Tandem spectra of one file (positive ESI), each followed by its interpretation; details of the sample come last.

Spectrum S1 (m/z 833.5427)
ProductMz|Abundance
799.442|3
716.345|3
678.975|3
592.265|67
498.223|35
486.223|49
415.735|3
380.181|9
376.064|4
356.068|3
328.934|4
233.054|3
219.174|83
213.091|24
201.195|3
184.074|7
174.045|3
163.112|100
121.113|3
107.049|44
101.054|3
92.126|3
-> By mass alone: 163.112 C11H15O+, 107.049 C7H7O+. It comes off at 2062 s.

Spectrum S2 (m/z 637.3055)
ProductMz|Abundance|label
581.242|100|C29H43O8P2+ loss of C4H8
565.364|3|
525.180|88|C25H35O8P2+
469.117|23|C21H27O8P2+
421.191|3|
402.187|5|
393.086|64|C15H23O8P2+
337.024|51|C11H15O8P2+
313.118|3|
295.110|4|
239.047|8|C11H12O4P+
214.222|3|
184.074|4|
179.106|6|C11H15O2+
147.117|11|C11H15+
135.081|9|C9H11O+
102.867|3|
-> Ion C33H51O8P2+, likely [M+H]+ of C33H50O8P2; structure open. It comes off at 2465 s.
Possible structures for C33H50O8P2 [M+H]+ (probability): CC(C)(C)c1ccc(OP2(=O)OCC3(CO2)COP(=O)(Oc2ccc(C(C)(C)C)cc2C(C)(C)C)OC3)c(C(C)(C)C)c1 (38%); none of these (62%)

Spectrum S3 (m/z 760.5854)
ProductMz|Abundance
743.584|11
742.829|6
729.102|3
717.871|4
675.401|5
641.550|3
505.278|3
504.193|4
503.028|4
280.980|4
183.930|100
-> Ion formula probably C42H83NO8P+. This scan alone may not settle the call. Much of the strong signal is not assigned to this ion. It comes off at 2588 s.

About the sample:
Sample origin: Homo sapiens
Instrument: LTQ Orbitrap Velos
Treatment: MERS-CoV delta35 mutant infection
Method: lipidomics, positive mode
Time: 18 hours
Material: Calu-3 2B4 cells
Title: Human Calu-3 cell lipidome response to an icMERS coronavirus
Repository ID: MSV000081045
